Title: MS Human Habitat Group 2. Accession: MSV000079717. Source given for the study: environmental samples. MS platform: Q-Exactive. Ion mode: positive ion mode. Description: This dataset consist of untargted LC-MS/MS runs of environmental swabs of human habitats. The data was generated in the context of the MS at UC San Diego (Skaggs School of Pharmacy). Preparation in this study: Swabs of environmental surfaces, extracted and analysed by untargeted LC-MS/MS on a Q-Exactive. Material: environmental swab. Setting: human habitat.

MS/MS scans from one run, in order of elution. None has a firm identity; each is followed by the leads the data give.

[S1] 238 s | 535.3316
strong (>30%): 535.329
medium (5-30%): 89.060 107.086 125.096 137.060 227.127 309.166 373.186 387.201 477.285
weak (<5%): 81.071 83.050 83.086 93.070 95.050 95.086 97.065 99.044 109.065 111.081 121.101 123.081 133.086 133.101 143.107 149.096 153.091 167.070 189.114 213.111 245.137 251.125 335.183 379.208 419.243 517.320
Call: Fragments with one fitting formula: 133.101 C10H13+, 125.096 C8H13O+, 123.081 C8H11O+, 121.101 C9H13+, 111.081 C7H11O+, 109.065 C7H9O+, 107.086 C8H11+, 99.044 C5H7O2+, 97.065 C6H9O+, 95.086 C7H11+, 95.050 C6H7O+, 93.070 C7H9+, 89.060 C4H9O2+, 83.086 C6H11+, 83.050 C5H7O+, 81.071 C6H9+. Possible markers: 89.060 (polyethylene glycol unit). No formula scored well. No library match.

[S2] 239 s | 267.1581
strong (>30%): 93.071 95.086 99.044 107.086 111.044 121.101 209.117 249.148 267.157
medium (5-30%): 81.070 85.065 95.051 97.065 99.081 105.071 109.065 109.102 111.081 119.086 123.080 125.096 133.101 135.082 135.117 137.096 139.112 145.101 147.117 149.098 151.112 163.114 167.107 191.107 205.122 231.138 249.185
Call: Mass differences fit H2O to 249.148, 2 H2O to 231.138, C5H8O4 to 135.117, C6H10O4 to 121.101. Tentative formulas, best first: C15H23O4+ (score 0.84, explains 86%). Under C15H23O4+: fragments: 249.148 C15H21O3+, 231.138 C15H19O2+, 209.117 C12H17O3+, 205.122 C13H17O2+, 191.107 C12H15O2+, 167.107 C10H15O2+, 151.112 C10H15O+, 147.117 C11H15+, 145.101 C11H13+, 139.112 C9H15O+, 137.096 C9H13O+, 135.117 C10H15+, 133.101 C10H13+, 125.096 C8H13O+, 123.080 C8H11O+, 121.101 C9H13+, 119.086 C9H11+, 111.081 C7H11O+, 111.044 C6H7O2+, 109.102 C8H13+, 109.065 C7H9O+, 107.086 C8H11+, 99.081 C6H11O+, 99.044 C5H7O2+, 97.065 C6H9O+, 95.086 C7H11+, 85.065 C5H9O+, 81.070 C6H9+. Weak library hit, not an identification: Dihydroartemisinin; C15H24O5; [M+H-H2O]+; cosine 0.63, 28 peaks.

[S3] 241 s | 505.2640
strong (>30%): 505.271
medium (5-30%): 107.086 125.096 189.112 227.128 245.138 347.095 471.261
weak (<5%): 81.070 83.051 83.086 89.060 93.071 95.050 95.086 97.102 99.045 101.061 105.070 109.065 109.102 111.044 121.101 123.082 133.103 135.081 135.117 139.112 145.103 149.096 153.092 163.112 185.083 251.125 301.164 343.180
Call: Fragments with one fitting formula: 135.117 C10H15+, 135.081 C9H11O+, 125.096 C8H13O+, 121.101 C9H13+, 111.044 C6H7O2+, 109.102 C8H13+, 109.065 C7H9O+, 107.086 C8H11+, 105.070 C8H9+, 99.045 C5H7O2+, 97.102 C7H13+, 95.086 C7H11+, 95.050 C6H7O+, 89.060 C4H9O2+, 83.086 C6H11+, 81.070 C6H9+. Possible markers: 89.060 (polyethylene glycol unit). No formula scored well. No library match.

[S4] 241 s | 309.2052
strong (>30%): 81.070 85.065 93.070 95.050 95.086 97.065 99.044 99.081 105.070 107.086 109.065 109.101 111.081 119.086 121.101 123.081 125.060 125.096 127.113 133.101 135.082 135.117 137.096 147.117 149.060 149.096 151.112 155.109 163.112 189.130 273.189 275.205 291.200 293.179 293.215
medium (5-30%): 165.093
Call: Fragments with one fitting formula: 163.112 C11H15O+, 151.112 C10H15O+, 147.117 C11H15+, 137.096 C9H13O+, 135.117 C10H15+, 133.101 C10H13+, 125.096 C8H13O+, 125.060 C7H9O2+, 123.081 C8H11O+, 121.101 C9H13+, 119.086 C9H11+, 111.081 C7H11O+, 109.101 C8H13+, 109.065 C7H9O+, 107.086 C8H11+, 105.070 C8H9+, 99.081 C6H11O+, 99.044 C5H7O2+, 97.065 C6H9O+, 95.086 C7H11+, 95.050 C6H7O+, 93.070 C7H9+, 85.065 C5H9O+, 81.070 C6H9+. No formula scored well. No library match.

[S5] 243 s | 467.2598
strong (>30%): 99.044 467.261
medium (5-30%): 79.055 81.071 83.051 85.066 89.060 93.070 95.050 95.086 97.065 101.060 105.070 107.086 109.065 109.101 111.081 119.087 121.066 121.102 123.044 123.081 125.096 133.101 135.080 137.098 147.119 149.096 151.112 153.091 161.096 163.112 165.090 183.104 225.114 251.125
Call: Fragments with one fitting formula: 149.096 C10H13O+, 133.101 C10H13+, 125.096 C8H13O+, 123.081 C8H11O+, 121.102 C9H13+, 111.081 C7H11O+, 109.101 C8H13+, 109.065 C7H9O+, 107.086 C8H11+, 105.070 C8H9+, 101.060 C5H9O2+, 99.044 C5H7O2+, 97.065 C6H9O+, 95.086 C7H11+, 95.050 C6H7O+, 93.070 C7H9+, 89.060 C4H9O2+, 81.071 C6H9+, 79.055 C6H7+. Tentative formulas, best first: C20H39N2O10+ (score 0.46, explains 91%). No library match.

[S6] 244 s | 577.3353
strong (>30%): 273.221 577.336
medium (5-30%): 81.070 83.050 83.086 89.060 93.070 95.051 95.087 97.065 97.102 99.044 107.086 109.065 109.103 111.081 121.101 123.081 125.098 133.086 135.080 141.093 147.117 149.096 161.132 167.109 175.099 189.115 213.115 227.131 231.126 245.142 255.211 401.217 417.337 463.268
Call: Fragments with one fitting formula: 161.132 C12H17+, 149.096 C10H13O+, 147.117 C11H15+, 133.086 C6H13O3+, 123.081 C8H11O+, 121.101 C9H13+, 111.081 C7H11O+, 109.065 C7H9O+, 107.086 C8H11+, 99.044 C5H7O2+, 97.102 C7H13+, 97.065 C6H9O+, 93.070 C7H9+, 89.060 C4H9O2+, 83.086 C6H11+, 83.050 C5H7O+, 81.070 C6H9+. Possible markers: 133.086 (polyethylene glycol unit), 89.060 (polyethylene glycol unit). No formula scored well. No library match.

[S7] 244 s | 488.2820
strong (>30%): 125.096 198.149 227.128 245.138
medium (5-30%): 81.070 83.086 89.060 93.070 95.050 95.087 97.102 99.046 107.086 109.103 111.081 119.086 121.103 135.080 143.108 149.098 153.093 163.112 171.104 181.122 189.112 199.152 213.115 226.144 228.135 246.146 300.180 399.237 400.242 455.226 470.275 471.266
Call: Tentative composition C24H42NO9+. This ion alone may not settle the call. Estimated probability 0.71.
Fragment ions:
  81.070 = C6H9+
  83.086 = C6H11+
  89.060 = C4H9O2+
  93.070 = C7H9+
  95.050 = C6H7O+
  97.102 = C7H13+
  107.086 = C8H11+
  111.081 = C7H11O+
  119.086 = C9H11+
  125.096 = C8H13O+
  135.080 = C9H11O+
  163.112 = C11H15O+
  181.122 = C11H17O2+
  189.112 = C9H17O4+
  198.149 = C11H20NO2+
  226.144 = C12H20NO3+
  227.128 = C12H19O4+
  245.138 = C12H21O5+
  300.180 = C15H26NO5+ (loss of C9H16O4)
  399.237 = C21H35O7+ (loss of C3H7NO2)
  470.275 = C24H40NO8+ (loss of H2O)

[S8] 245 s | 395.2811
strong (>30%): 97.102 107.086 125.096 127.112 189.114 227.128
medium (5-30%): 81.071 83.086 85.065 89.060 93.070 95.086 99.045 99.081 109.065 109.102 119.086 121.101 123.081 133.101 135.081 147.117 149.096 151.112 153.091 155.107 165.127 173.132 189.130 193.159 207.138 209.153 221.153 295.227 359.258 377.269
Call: Tentative composition C23H39O5+. This scan alone may not settle the call. Estimated probability 0.86.
Fragment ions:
  81.071 = C6H9+
  83.086 = C6H11+
  85.065 = C5H9O+
  93.070 = C7H9+
  95.086 = C7H11+
  97.102 = C7H13+
  99.045 = C5H7O2+
  99.081 = C6H11O+
  107.086 = C8H11+
  109.065 = C7H9O+
  109.102 = C8H13+
  119.086 = C9H11+
  121.101 = C9H13+
  123.081 = C8H11O+
  125.096 = C8H13O+
  127.112 = C8H15O+
  133.101 = C10H13+
  135.081 = C9H11O+
  147.117 = C11H15+
  149.096 = C10H13O+
  151.112 = C10H15O+
  153.091 = C9H13O2+
  155.107 = C9H15O2+
  165.127 = C11H17O+
  173.132 = C13H17+
  193.159 = C13H21O+
  207.138 = C13H19O2+ (loss of C10H20O3)
  209.153 = C13H21O2+ (loss of C10H18O3)
  221.153 = C14H21O2+ (loss of C9H18O3)
  227.128 = C12H19O4+ (loss of C11H20O)
  295.227 = C18H31O3+ (loss of C5H8O2)
  359.258 = C23H35O3+ (loss of 2 H2O)
  377.269 = C23H37O4+ (loss of H2O)

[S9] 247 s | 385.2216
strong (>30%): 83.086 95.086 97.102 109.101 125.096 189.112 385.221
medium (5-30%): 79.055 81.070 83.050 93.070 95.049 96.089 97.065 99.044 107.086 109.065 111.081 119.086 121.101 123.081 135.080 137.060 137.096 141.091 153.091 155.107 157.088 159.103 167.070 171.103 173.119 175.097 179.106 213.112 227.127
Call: Tentative composition C20H33O7+. This ion alone may not settle the call. Estimated probability 0.71.
Fragment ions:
  79.055 = C6H7+
  81.070 = C6H9+
  83.050 = C5H7O+
  83.086 = C6H11+
  93.070 = C7H9+
  95.049 = C6H7O+
  95.086 = C7H11+
  97.065 = C6H9O+
  97.102 = C7H13+
  99.044 = C5H7O2+
  107.086 = C8H11+
  109.065 = C7H9O+
  109.101 = C8H13+
  111.081 = C7H11O+
  119.086 = C9H11+
  121.101 = C9H13+
  123.081 = C8H11O+
  125.096 = C8H13O+
  135.080 = C9H11O+
  137.060 = C8H9O2+
  137.096 = C9H13O+
  141.091 = C8H13O2+
  153.091 = C9H13O2+
  155.107 = C9H15O2+
  167.070 = C9H11O3+
  175.097 = C8H15O4+
  179.106 = C11H15O2+
  189.112 = C9H17O4+ (loss of C11H16O3)
  213.112 = C11H17O4+ (loss of C9H16O3)
  227.127 = C12H19O4+ (loss of C8H14O3)
  385.221 = precursor

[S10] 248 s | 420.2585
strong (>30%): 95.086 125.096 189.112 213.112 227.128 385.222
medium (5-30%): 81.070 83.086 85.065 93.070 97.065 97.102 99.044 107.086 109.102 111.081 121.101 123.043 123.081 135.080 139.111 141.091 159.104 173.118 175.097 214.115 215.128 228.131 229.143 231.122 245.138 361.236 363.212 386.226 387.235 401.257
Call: Tentative composition C20H38NO8+.
Fragment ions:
  81.070 = C6H9+
  83.086 = C6H11+
  85.065 = C5H9O+
  93.070 = C7H9+
  95.086 = C7H11+
  97.065 = C6H9O+
  97.102 = C7H13+
  99.044 = C5H7O2+
  107.086 = C8H11+
  109.102 = C8H13+
  111.081 = C7H11O+
  121.101 = C9H13+
  123.043 = C7H7O2+
  123.081 = C8H11O+
  125.096 = C8H13O+
  135.080 = C9H11O+
  139.111 = C9H15O+
  141.091 = C8H13O2+
  159.104 = C11H13N+•
  173.118 = C9H17O3+
  175.097 = C8H15O4+
  189.112 = C9H17O4+
  213.112 = C11H17O4+
  215.128 = C11H19O4+
  227.128 = C12H19O4+ (loss of C8H19NO4)
  229.143 = C12H21O4+ (loss of C8H17NO4)
  231.122 = C11H19O5+ (loss of C9H19NO3)
  245.138 = C12H21O5+ (loss of C8H17NO3)
  385.222 = C20H33O7+ (loss of H2O + NH3)

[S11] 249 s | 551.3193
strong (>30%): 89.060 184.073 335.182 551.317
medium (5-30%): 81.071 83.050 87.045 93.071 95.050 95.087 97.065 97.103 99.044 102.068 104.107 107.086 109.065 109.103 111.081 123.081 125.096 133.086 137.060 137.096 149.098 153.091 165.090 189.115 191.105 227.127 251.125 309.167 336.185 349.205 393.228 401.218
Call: Fragments with one fitting formula: 137.096 C9H13O+, 125.096 C8H13O+, 123.081 C8H11O+, 111.081 C7H11O+, 109.065 C7H9O+, 107.086 C8H11+, 104.107 C5H14NO+, 99.044 C5H7O2+, 97.065 C6H9O+, 95.050 C6H7O+, 89.060 C4H9O2+, 87.045 C4H7O2+, 83.050 C5H7O+, 81.071 C6H9+. Possible markers: 104.107 (choline), 89.060 (polyethylene glycol unit). No formula scored well. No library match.

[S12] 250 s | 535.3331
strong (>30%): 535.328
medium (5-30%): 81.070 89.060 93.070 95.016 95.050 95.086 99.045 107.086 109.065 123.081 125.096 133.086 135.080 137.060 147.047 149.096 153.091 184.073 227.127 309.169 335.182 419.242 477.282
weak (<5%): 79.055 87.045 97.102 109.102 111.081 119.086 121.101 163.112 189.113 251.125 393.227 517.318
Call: Fragments with one fitting formula: 125.096 C8H13O+, 123.081 C8H11O+, 121.101 C9H13+, 119.086 C9H11+, 111.081 C7H11O+, 109.102 C8H13+, 109.065 C7H9O+, 107.086 C8H11+, 99.045 C5H7O2+, 97.102 C7H13+, 95.086 C7H11+, 95.050 C6H7O+, 93.070 C7H9+, 89.060 C4H9O2+, 87.045 C4H7O2+, 81.070 C6H9+, 79.055 C6H7+. Possible markers: 89.060 (polyethylene glycol unit). No formula scored well. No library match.

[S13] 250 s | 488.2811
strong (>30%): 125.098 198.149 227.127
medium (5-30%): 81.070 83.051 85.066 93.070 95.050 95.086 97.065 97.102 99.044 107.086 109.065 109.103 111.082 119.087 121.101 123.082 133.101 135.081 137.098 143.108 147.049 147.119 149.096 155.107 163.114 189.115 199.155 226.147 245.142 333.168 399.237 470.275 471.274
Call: Fragments with one fitting formula: 149.096 C10H13O+, 135.081 C9H11O+, 133.101 C10H13+, 121.101 C9H13+, 109.065 C7H9O+, 107.086 C8H11+, 99.044 C5H7O2+, 97.102 C7H13+, 97.065 C6H9O+, 95.086 C7H11+, 95.050 C6H7O+, 93.070 C7H9+, 81.070 C6H9+. No formula scored well. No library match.

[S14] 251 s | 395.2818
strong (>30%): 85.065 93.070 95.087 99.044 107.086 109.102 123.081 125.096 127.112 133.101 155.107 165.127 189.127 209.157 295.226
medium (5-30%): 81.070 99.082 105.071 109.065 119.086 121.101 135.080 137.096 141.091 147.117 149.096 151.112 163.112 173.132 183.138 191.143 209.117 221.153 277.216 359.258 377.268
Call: Fragments with one fitting formula: 173.132 C13H17+, 147.117 C11H15+, 133.101 C10H13+, 127.112 C8H15O+, 125.096 C8H13O+, 123.081 C8H11O+, 121.101 C9H13+, 119.086 C9H11+, 109.102 C8H13+, 109.065 C7H9O+, 107.086 C8H11+, 99.044 C5H7O2+, 93.070 C7H9+, 85.065 C5H9O+, 81.070 C6H9+. Tentative formulas, best first: C20H43O5S+ (score 0.14, explains 81%). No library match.

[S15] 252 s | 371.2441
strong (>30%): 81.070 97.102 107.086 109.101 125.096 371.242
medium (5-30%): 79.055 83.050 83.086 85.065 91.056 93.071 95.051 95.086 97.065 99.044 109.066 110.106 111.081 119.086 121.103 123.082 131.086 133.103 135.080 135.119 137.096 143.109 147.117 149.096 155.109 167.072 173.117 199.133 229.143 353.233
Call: Tentative formulas, best first: C20H35O6+ (score 0.65, explains 84%); C21H31N4O2+ (score 0.26, explains 74%). If right, neutral C20H34O6, [M+H]+. Under C20H35O6+: assigned ions: 353.233 C20H33O5+, 229.143 C12H21O4+, 199.133 C11H19O3+, 173.117 C9H17O3+, 149.096 C10H13O+, 147.117 C11H15+, 137.096 C9H13O+, 135.080 C9H11O+, 131.086 C10H11+, 125.096 C8H13O+, 119.086 C9H11+, 111.081 C7H11O+, 109.101 C8H13+, 107.086 C8H11+, 99.044 C5H7O2+, 97.102 C7H13+, 97.065 C6H9O+, 95.086 C7H11+, 85.065 C5H9O+, 83.086 C6H11+, 83.050 C5H7O+, 81.070 C6H9+, 79.055 C6H7+. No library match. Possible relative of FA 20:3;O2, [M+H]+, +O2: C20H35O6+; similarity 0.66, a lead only.
